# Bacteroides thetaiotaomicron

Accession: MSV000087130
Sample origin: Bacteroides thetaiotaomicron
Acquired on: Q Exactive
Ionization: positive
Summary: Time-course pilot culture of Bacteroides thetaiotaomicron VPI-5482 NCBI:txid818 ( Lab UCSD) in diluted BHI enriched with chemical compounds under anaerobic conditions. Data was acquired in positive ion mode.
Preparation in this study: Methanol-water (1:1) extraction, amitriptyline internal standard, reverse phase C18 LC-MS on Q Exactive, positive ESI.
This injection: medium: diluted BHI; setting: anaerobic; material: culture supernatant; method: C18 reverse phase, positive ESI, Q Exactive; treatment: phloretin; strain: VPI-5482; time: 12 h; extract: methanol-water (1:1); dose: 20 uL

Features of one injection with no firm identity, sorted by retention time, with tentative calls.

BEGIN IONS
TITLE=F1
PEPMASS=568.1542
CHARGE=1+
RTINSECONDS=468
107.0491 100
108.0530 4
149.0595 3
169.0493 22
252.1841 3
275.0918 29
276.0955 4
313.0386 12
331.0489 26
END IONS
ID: Fragments with one fitting formula: 107.0491 C7H7O+. No formula scored well. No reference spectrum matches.

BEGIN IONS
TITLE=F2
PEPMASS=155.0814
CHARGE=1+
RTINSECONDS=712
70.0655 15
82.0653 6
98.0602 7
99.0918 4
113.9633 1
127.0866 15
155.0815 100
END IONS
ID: [M+H]+ of C7H10N2O2; probably Cyclo-prolylglycine, O=C1NCC(=O)N2CCCC12 or a near isomer. Class: Carboxylic acids and derivatives. Confidence 0.75.
Fragment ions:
- 155.0815: C7H11N2O2+ (precursor)
- 127.0866: C6H11N2O+ loss of CO
- 99.0918: C5H11N2+ loss of C2O2
- 98.0602: C5H8NO+ loss of C2H3NO
- 82.0653: C5H8N+ loss of C2H3NO2
- 70.0655: C4H8N+ loss of C3H3NO2
Possible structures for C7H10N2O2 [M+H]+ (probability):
- Cyclo-prolylglycine, O=C1NCC(=O)N2CCCC12 (0.46)
- none of these (0.54)

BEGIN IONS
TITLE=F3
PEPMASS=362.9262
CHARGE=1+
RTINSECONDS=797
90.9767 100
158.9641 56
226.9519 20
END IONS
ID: Likely inorganic or metal-containing ion. Confidence 0.80.
